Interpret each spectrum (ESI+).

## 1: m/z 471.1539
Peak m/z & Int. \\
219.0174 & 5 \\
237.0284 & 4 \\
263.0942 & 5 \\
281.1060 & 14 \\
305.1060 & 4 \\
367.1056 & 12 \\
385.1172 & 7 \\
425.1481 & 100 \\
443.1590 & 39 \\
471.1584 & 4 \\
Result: Ion C19H27N4O8S+, likely [M+H]+ of C19H26N4O8S; structure open. This scan alone may not settle the call. (p = 0.88). RT = 3.9 min.
Ranked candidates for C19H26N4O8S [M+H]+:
- NC(CCC(=O)NC(CSC(=O)NCCc1ccc(O)cc1)C(=O)NCC(=O)O)C(=O)O (in silico): 0.13
- none of these: 0.87
Fragment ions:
- 237.0284 = C5H9N4O5S+
- 263.0942 = C11H19O5S+
- 385.1172 = C15H21N4O6S+
- 425.1481 = C18H25N4O6S+
- 443.1590 = C18H27N4O7S+
- 471.1584 = C19H27N4O8S+ (precursor)

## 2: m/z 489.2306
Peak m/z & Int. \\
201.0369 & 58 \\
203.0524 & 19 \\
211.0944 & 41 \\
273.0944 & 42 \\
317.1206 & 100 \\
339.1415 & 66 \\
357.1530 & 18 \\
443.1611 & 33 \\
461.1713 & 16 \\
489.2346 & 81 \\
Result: Formula candidates: C21H38NaO11+ 0.44. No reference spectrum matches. RT = 3.9 min

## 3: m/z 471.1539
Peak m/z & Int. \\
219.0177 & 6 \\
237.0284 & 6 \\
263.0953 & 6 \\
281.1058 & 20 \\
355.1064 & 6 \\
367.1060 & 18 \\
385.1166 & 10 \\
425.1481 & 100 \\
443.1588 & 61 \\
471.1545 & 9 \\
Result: Precursor loses CO to 443.1588, CH2O2 to 425.1481. Formula candidates: C19H27N4O8S+ 0.32. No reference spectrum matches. RT = 3.9 min

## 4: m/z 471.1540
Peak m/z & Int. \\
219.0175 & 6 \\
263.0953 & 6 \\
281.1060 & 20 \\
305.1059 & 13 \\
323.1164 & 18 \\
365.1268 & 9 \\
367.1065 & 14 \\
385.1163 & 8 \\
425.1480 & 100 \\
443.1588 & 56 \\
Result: Precursor loses CO to 443.1588, CH2O2 to 425.1480. Formula candidates: C19H27N4O8S+ 0.33. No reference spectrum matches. RT = 3.9 min

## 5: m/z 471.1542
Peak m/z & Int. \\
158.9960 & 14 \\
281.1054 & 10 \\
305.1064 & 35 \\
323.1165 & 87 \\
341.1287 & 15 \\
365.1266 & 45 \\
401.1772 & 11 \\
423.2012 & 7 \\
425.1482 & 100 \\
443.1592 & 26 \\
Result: Precursor loses CO to 443.1592, CH2O2 to 425.1482. Formula candidates: C19H27N4O8S+ 0.34. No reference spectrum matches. RT = 3.9 min

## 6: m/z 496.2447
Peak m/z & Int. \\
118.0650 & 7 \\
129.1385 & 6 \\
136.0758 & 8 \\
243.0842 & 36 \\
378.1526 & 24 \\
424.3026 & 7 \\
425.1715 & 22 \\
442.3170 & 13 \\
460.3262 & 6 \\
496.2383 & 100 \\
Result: Small ions: 136.0758 C8H10NO+, 129.1385 C7H17N2+, 118.0650 C8H8N+. No formula scored well. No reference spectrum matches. RT = 4.0 min

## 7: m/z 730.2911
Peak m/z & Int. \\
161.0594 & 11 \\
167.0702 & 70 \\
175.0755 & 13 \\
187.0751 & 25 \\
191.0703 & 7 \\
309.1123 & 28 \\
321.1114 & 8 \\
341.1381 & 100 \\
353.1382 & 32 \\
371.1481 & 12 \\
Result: [M+NH4]+ of C33H44O17; a weak lead is COc1cc(C2Oc3c(OC)cc(C=CCOC4OC(CO)C(O)C(O)C4O)cc3C2CO)cc(OC)c1OC1OC(CO)C(O)C(O)C1O or something close to it. (p = 0.51). RT = 4.0 min.
Ranked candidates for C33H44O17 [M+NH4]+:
- COc1cc(C2Oc3c(OC)cc(C=CCOC4OC(CO)C(O)C(O)C4O)cc3C2CO)cc(OC)c1OC1OC(CO)C(O)C(O)C1O: 0.24
- none of these: 0.76
Fragment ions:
- 161.0594 = C10H9O2+
- 167.0702 = C9H11O3+
- 175.0755 = C11H11O2+
- 187.0751 = C12H11O2+
- 191.0703 = C11H11O3+
- 309.1123 = C19H17O4+
- 321.1114 = C20H17O4+
- 341.1381 = C20H21O5+
- 353.1382 = C21H21O5+
- 371.1481 = C21H23O6+

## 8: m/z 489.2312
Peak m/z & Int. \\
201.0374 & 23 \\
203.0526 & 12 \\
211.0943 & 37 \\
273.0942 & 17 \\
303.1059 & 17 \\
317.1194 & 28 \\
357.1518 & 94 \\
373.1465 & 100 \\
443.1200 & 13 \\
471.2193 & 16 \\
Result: Formula candidates: C21H38NaO11+ 0.39. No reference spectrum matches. RT = 4.0 min

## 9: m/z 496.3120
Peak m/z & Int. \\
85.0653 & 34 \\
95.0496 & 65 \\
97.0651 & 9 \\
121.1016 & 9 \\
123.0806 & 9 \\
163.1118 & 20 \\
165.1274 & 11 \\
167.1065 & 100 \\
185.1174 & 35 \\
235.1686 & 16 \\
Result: Formula candidates: C23H46NO10+ 0.74. Top candidate: [M+NH4]+ of C23H42O10. Assuming C23H46NO10+: fragments: 235.1686 C15H23O2+, 185.1174 C10H17O3+, 167.1065 C10H15O2+, 165.1274 C11H17O+, 163.1118 C11H15O+, 123.0806 C8H11O+, 121.1016 C9H13+, 97.0651 C6H9O+, 95.0496 C6H7O+, 85.0653 C5H9O+. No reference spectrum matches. RT = 4.0 min

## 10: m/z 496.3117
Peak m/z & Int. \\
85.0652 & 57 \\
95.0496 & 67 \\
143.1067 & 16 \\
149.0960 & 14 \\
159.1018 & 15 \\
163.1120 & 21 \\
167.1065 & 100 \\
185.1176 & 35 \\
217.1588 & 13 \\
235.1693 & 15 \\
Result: Ion formula probably C23H46NO10+. This ion alone may not settle the call. (p = 0.83). RT = 4.0 min.
Fragment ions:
- 85.0652 = C5H9O+
- 95.0496 = C6H7O+
- 143.1067 = C8H15O2+
- 149.0960 = C10H13O+
- 159.1018 = C8H15O3+
- 163.1120 = C11H15O+
- 167.1065 = C10H15O2+
- 185.1176 = C10H17O3+
- 217.1588 = C15H21O+
- 235.1693 = C15H23O2+

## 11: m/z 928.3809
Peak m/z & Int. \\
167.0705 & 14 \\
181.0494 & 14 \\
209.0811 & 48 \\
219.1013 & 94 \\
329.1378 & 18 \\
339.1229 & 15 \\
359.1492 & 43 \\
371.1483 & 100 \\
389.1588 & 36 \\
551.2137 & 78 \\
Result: Small ions: 167.0705 C9H11O3+. No formula scored well. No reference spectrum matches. RT = 4.0 min

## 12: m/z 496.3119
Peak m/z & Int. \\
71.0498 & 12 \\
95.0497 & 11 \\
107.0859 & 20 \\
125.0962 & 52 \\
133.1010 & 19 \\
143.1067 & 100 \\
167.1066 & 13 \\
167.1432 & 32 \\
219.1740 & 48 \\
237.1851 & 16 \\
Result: Formula candidates: C23H46NO10+ 0.68. Assuming C23H46NO10+: main product ions: 237.1851 C15H25O2+, 219.1740 C15H23O+, 167.1432 C11H19O+, 167.1066 C10H15O2+, 143.1067 C8H15O2+, 133.1010 C10H13+, 125.0962 C8H13O+, 107.0859 C8H11+, 95.0497 C6H7O+, 71.0498 C4H7O+. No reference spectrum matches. RT = 4.1 min

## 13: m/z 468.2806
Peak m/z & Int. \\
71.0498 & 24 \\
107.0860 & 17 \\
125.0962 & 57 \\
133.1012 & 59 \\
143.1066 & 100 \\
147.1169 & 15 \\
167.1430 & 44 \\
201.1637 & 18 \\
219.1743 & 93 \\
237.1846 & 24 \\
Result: Ion C21H42NO10+, likely [M+NH4]+ of C21H38O10; structure open. This scan alone may not settle the call. (p = 0.89). RT = 4.1 min.
Fragment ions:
- 71.0498 = C4H7O+
- 107.0860 = C8H11+
- 125.0962 = C8H13O+
- 133.1012 = C10H13+
- 143.1066 = C8H15O2+
- 147.1169 = C11H15+
- 167.1430 = C11H19O+
- 201.1637 = C15H21+
- 219.1743 = C15H23O+
- 237.1846 = C15H25O2+

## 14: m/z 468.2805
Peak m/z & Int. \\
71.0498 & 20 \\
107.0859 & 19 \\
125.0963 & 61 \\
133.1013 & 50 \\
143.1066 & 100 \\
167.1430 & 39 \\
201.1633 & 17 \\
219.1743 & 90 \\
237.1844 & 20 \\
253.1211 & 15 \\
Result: Ion C21H42NO10+, likely [M+NH4]+ of C21H38O10; structure open. This scan alone may not settle the call. (p = 0.86). RT = 4.1 min.
Fragment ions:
- 71.0498 = C4H7O+
- 107.0859 = C8H11+
- 125.0963 = C8H13O+
- 133.1013 = C10H13+
- 143.1066 = C8H15O2+
- 167.1430 = C11H19O+
- 201.1633 = C15H21+
- 219.1743 = C15H23O+
- 237.1844 = C15H25O2+

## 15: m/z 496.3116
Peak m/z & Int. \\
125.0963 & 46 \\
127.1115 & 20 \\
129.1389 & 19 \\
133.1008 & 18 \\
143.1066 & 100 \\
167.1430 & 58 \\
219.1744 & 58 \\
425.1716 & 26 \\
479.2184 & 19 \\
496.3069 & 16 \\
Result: Ion formula probably C23H46NO10+. This ion alone may not settle the call. (p = 0.65). RT = 4.1 min.
Fragment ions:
- 125.0963 = C8H13O+
- 127.1115 = C8H15O+
- 133.1008 = C10H13+
- 143.1066 = C8H15O2+
- 167.1430 = C11H19O+
- 219.1744 = C15H23O+
- 496.3069 = C23H46NO10+ (precursor)

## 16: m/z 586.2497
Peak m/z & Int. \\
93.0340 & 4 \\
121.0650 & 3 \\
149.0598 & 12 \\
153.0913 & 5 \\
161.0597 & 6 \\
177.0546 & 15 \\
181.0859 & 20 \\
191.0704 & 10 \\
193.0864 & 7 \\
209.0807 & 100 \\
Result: [M+NH4]+ of C27H36O13; a weak lead is Citrusin B, COc1cc(C(O)C(CO)Oc2c(OC)cc(C=CCO)cc2OC)ccc1OC1OC(CO)C(O)C(O)C1O or something close to it. (p = 0.52). RT = 4.1 min.
Ranked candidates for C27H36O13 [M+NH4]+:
- Citrusin B, COc1cc(C(O)C(CO)Oc2c(OC)cc(C=CCO)cc2OC)ccc1OC1OC(CO)C(O)C(O)C1O: 0.30
- Guaiacylglycerol beta-sinapyl ether 7-O-glucoside, COc1cc(C(OC2OC(CO)C(O)C(O)C2O)C(CO)Oc2c(OC)cc(C=CCO)cc2OC)ccc1O: 0.11
- COc1cc(C(O)C(CO)Oc2c(OC)cc(C=CCOC3OC(CO)C(O)C(O)C3O)cc2OC)ccc1O: 0.03
- none of these: 0.56
Fragment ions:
- 93.0340 = C6H5O+
- 149.0598 = C9H9O2+
- 153.0913 = C9H13O2+
- 161.0597 = C10H9O2+
- 177.0546 = C10H9O3+
- 181.0859 = C10H13O3+
- 191.0704 = C11H11O3+
- 193.0864 = C11H13O3+
- 209.0807 = C11H13O4+

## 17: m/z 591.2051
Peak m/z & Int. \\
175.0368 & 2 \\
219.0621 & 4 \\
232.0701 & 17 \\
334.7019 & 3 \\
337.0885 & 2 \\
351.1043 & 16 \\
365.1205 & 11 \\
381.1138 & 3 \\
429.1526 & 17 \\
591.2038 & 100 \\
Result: [M+Na]+ of C27H36O13; a weak lead is Citrusin B, COc1cc(C(O)C(CO)Oc2c(OC)cc(C=CCO)cc2OC)ccc1OC1OC(CO)C(O)C(O)C1O or something close to it. Class: Lignan glycosides. (p = 0.60). RT = 4.1 min.
Ranked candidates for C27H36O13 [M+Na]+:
- Citrusin B, COc1cc(C(O)C(CO)Oc2c(OC)cc(C=CCO)cc2OC)ccc1OC1OC(CO)C(O)C(O)C1O: 0.60
- none of these: 0.40
Fragment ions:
- 175.0368 = C8H8NaO3+
- 219.0621 = C10H12NaO4+
- 232.0701 = C11H13NaO4+•
- 337.0885 = C14H18NaO8+
- 351.1043 = C15H20NaO8+
- 365.1205 = C16H22NaO8+
- 429.1526 = C21H26NaO8+
- 591.2038 = C27H36NaO13+ (precursor)

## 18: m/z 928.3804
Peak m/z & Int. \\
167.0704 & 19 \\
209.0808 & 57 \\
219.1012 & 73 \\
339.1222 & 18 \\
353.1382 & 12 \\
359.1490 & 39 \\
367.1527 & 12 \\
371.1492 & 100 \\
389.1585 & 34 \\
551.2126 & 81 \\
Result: Small ions: 167.0704 C9H11O3+. No formula scored well. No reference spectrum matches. RT = 4.1 min

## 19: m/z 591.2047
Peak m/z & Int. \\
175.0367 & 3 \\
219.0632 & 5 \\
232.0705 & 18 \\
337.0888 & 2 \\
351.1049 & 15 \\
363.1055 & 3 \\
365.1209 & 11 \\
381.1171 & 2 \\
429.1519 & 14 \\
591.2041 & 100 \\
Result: [M+Na]+ of C27H36O13; a weak lead is Citrusin B, COc1cc(C(O)C(CO)Oc2c(OC)cc(C=CCO)cc2OC)ccc1OC1OC(CO)C(O)C(O)C1O or something close to it. (p = 0.61). RT = 4.1 min.
Ranked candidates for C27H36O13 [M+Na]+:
- Citrusin B, COc1cc(C(O)C(CO)Oc2c(OC)cc(C=CCO)cc2OC)ccc1OC1OC(CO)C(O)C(O)C1O: 0.61
- none of these: 0.39
Fragment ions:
- 175.0367 = C8H8NaO3+
- 219.0632 = C10H12NaO4+
- 232.0705 = C11H13NaO4+•
- 337.0888 = C14H18NaO8+
- 351.1049 = C15H20NaO8+
- 363.1055 = C16H20NaO8+
- 365.1209 = C16H22NaO8+
- 381.1171 = C18H21O9+
- 429.1519 = C21H26NaO8+
- 591.2041 = C27H36NaO13+ (precursor)

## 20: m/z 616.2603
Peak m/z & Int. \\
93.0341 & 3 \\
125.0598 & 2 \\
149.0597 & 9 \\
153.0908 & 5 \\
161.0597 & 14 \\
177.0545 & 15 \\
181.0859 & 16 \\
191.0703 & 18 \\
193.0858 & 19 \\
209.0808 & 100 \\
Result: [M+NH4]+ of C28H38O14; a weak lead is COc1cc(C=CCO)cc(OC)c1OC(CO)C(O)c1cc(OC)c(OC2OC(CO)C(O)C(O)C2O)c(OC)c1 or something close to it. (p = 0.52). RT = 4.1 min.
Ranked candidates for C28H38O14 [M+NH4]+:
- COc1cc(C=CCO)cc(OC)c1OC(CO)C(O)c1cc(OC)c(OC2OC(CO)C(O)C(O)C2O)c(OC)c1: 0.11
- COc1cc(C(O)C(COC2OC(CO)C(O)C(O)C2O)Oc2c(OC)cc(C=CCO)cc2OC)cc(OC)c1O: 0.09
- COc1cc(C(O)C(CO)Oc2c(OC)cc(C=CCOC3OC(CO)C(O)C(O)C3O)cc2OC)cc(OC)c1O: 0.04
- COc1cc(C(O)C(COC2C(O)OC(CO)C(O)C2O)Oc2c(OC)cc(C=CCO)cc2OC)cc(OC)c1O: 0.03
- none of these: 0.73
Fragment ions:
- 149.0597 = C9H9O2+
- 153.0908 = C9H13O2+
- 161.0597 = C10H9O2+
- 177.0545 = C10H9O3+
- 181.0859 = C10H13O3+
- 191.0703 = C11H11O3+
- 193.0858 = C11H13O3+
- 209.0808 = C11H13O4+

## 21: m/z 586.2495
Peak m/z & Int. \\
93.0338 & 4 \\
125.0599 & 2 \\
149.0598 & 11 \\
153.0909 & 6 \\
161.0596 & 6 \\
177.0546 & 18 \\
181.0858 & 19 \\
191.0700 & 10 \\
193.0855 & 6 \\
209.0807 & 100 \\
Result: [M+NH4]+ of C27H36O13; a weak lead is Citrusin B, COc1cc(C(O)C(CO)Oc2c(OC)cc(C=CCO)cc2OC)ccc1OC1OC(CO)C(O)C(O)C1O or something close to it. (p = 0.52). RT = 4.1 min.
Ranked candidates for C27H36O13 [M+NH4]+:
- Citrusin B, COc1cc(C(O)C(CO)Oc2c(OC)cc(C=CCO)cc2OC)ccc1OC1OC(CO)C(O)C(O)C1O: 0.30
- Guaiacylglycerol beta-sinapyl ether 7-O-glucoside, COc1cc(C(OC2OC(CO)C(O)C(O)C2O)C(CO)Oc2c(OC)cc(C=CCO)cc2OC)ccc1O: 0.11
- COc1cc(C(O)C(CO)Oc2c(OC)cc(C=CCOC3OC(CO)C(O)C(O)C3O)cc2OC)ccc1O: 0.03
- none of these: 0.56
Fragment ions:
- 93.0338 = C6H5O+
- 149.0598 = C9H9O2+
- 153.0909 = C9H13O2+
- 161.0596 = C10H9O2+
- 177.0546 = C10H9O3+
- 181.0858 = C10H13O3+
- 191.0700 = C11H11O3+
- 193.0855 = C11H13O3+
- 209.0807 = C11H13O4+

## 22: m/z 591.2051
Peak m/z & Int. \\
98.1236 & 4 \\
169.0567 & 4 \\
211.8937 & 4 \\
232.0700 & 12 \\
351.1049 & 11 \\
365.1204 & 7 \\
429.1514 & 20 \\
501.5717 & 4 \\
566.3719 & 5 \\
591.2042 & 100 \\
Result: Ion formula probably C27H36NaO13+. This scan alone may not settle the call. (p = 0.86). RT = 4.1 min.
Fragment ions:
- 232.0700 = C11H13NaO4+•
- 351.1049 = C15H20NaO8+
- 365.1204 = C16H22NaO8+
- 429.1514 = C21H26NaO8+
- 591.2042 = C27H36NaO13+ (precursor)

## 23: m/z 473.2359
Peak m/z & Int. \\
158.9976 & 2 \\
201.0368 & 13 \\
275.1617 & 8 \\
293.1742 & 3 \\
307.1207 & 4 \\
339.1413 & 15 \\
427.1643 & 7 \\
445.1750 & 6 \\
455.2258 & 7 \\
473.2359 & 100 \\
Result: Ion C21H38NaO10+, likely [M+Na]+ of C21H38O10; structure open. This scan alone may not settle the call. (p = 0.92). RT = 4.2 min.
Fragment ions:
- 201.0368 = C6H10NaO6+
- 275.1617 = C15H24NaO3+
- 339.1413 = C15H24NaO7+
- 455.2258 = C21H36NaO9+
- 473.2359 = C21H38NaO10+ (precursor)

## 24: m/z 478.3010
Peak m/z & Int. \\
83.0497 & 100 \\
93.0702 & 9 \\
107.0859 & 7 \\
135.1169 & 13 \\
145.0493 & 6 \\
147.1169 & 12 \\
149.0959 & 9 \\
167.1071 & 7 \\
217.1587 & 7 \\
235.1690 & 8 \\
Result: Ion C23H44NO9+, likely [M+NH4]+ of C23H40O9; structure open. This scan alone may not settle the call. (p = 0.86). RT = 4.2 min.
Fragment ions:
- 83.0497 = C5H7O+
- 93.0702 = C7H9+
- 107.0859 = C8H11+
- 135.1169 = C10H15+
- 145.0493 = C6H9O4+
- 147.1169 = C11H15+
- 149.0959 = C10H13O+
- 167.1071 = C10H15O2+
- 217.1587 = C15H21O+
- 235.1690 = C15H23O2+

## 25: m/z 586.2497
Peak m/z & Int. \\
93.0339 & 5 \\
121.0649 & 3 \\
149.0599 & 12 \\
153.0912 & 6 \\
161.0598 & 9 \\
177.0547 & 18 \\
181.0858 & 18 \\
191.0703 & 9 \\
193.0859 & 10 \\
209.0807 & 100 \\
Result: [M+NH4]+ of C27H36O13; a weak lead is Citrusin B, COc1cc(C(O)C(CO)Oc2c(OC)cc(C=CCO)cc2OC)ccc1OC1OC(CO)C(O)C(O)C1O or something close to it. (p = 0.52). RT = 4.3 min.
Ranked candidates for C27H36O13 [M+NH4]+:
- Citrusin B, COc1cc(C(O)C(CO)Oc2c(OC)cc(C=CCO)cc2OC)ccc1OC1OC(CO)C(O)C(O)C1O: 0.30
- Guaiacylglycerol beta-sinapyl ether 7-O-glucoside, COc1cc(C(OC2OC(CO)C(O)C(O)C2O)C(CO)Oc2c(OC)cc(C=CCO)cc2OC)ccc1O: 0.11
- COc1cc(C(O)C(CO)Oc2c(OC)cc(C=CCOC3OC(CO)C(O)C(O)C3O)cc2OC)ccc1O: 0.03
- none of these: 0.56
Fragment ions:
- 93.0339 = C6H5O+
- 149.0599 = C9H9O2+
- 153.0912 = C9H13O2+
- 161.0598 = C10H9O2+
- 177.0547 = C10H9O3+
- 181.0858 = C10H13O3+
- 191.0703 = C11H11O3+
- 193.0859 = C11H13O3+
- 209.0807 = C11H13O4+

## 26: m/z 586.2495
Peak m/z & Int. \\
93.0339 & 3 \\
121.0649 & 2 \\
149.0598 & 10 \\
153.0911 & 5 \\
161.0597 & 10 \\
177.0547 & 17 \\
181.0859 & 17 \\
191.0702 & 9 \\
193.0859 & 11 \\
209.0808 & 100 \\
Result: [M+NH4]+ of C27H36O13; a weak lead is Citrusin B, COc1cc(C(O)C(CO)Oc2c(OC)cc(C=CCO)cc2OC)ccc1OC1OC(CO)C(O)C(O)C1O or something close to it. (p = 0.52). RT = 4.3 min.
Ranked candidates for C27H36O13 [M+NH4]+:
- Citrusin B, COc1cc(C(O)C(CO)Oc2c(OC)cc(C=CCO)cc2OC)ccc1OC1OC(CO)C(O)C(O)C1O: 0.30
- Guaiacylglycerol beta-sinapyl ether 7-O-glucoside, COc1cc(C(OC2OC(CO)C(O)C(O)C2O)C(CO)Oc2c(OC)cc(C=CCO)cc2OC)ccc1O: 0.11
- COc1cc(C(O)C(CO)Oc2c(OC)cc(C=CCOC3OC(CO)C(O)C(O)C3O)cc2OC)ccc1O: 0.03
- none of these: 0.56
Fragment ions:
- 149.0598 = C9H9O2+
- 153.0911 = C9H13O2+
- 161.0597 = C10H9O2+
- 177.0547 = C10H9O3+
- 181.0859 = C10H13O3+
- 191.0702 = C11H11O3+
- 193.0859 = C11H13O3+
- 209.0808 = C11H13O4+

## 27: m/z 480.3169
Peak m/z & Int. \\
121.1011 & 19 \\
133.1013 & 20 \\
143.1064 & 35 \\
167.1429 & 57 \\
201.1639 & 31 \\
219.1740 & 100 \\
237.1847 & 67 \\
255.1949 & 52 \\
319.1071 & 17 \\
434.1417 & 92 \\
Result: Ion C23H46NO9+, likely [M+NH4]+ of C23H42O9; structure open. (p = 0.88). RT = 4.3 min.
Fragment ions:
- 121.1011 = C9H13+
- 133.1013 = C10H13+
- 143.1064 = C8H15O2+
- 167.1429 = C11H19O+
- 201.1639 = C15H21+
- 219.1740 = C15H23O+
- 237.1847 = C15H25O2+
- 255.1949 = C15H27O3+

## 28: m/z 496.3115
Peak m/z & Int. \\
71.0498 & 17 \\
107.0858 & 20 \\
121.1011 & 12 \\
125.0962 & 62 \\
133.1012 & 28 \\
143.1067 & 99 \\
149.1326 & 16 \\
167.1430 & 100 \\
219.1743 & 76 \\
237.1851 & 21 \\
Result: Ion formula probably C23H46NO10+. This ion alone may not settle the call. (p = 0.82). RT = 4.3 min.
Fragment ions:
- 71.0498 = C4H7O+
- 107.0858 = C8H11+
- 121.1011 = C9H13+
- 125.0962 = C8H13O+
- 133.1012 = C10H13+
- 143.1067 = C8H15O2+
- 149.1326 = C11H17+
- 167.1430 = C11H19O+
- 219.1743 = C15H23O+
- 237.1851 = C15H25O2+

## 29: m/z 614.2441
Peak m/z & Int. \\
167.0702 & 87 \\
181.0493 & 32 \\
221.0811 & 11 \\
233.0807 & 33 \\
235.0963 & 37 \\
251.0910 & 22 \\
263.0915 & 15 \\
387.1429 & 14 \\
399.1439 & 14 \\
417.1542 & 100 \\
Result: [M+NH4]+ of C28H36O14; a weak lead is COc1cc(C(=O)C2COC(c3cc(OC)c(OC4OC(CO)C(O)C(O)C4O)c(OC)c3)C2CO)cc(OC)c1O or something close to it. Class: Lignan glycosides. (p = 0.52). RT = 4.3 min.
Fragment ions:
- 167.0702 = C9H11O3+
- 181.0493 = C9H9O4+
- 221.0811 = C12H13O4+
- 233.0807 = C13H13O4+
- 235.0963 = C13H15O4+
- 251.0910 = C13H15O5+
- 263.0915 = C14H15O5+
- 387.1429 = C21H23O7+
- 417.1542 = C22H25O8+

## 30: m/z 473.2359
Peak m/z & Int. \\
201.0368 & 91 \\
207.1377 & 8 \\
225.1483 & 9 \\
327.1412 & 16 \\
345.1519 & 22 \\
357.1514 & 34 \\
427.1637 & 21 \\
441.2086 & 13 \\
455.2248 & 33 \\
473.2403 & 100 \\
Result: Precursor loses H2O to 455.2248. Formula candidates: C21H38NaO10+ 0.83. Top candidate: [M+Na]+ of C21H38O10. Assuming C21H38NaO10+: peaks explained: 455.2248 C21H36NaO9+, 441.2086 C20H34NaO9+, 357.1514 C15H26NaO8+, 345.1519 C14H26NaO8+, 327.1412 C14H24NaO7+, 225.1483 C13H21O3+, 207.1377 C13H19O2+, 201.0368 C6H10NaO6+. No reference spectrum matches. RT = 4.3 min

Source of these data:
Organism or sample type: Lithospermum caroliniense
MS platform: Orbitrap Fusion
Setting: botanical garden, adult live plants
Material: leaf
Project: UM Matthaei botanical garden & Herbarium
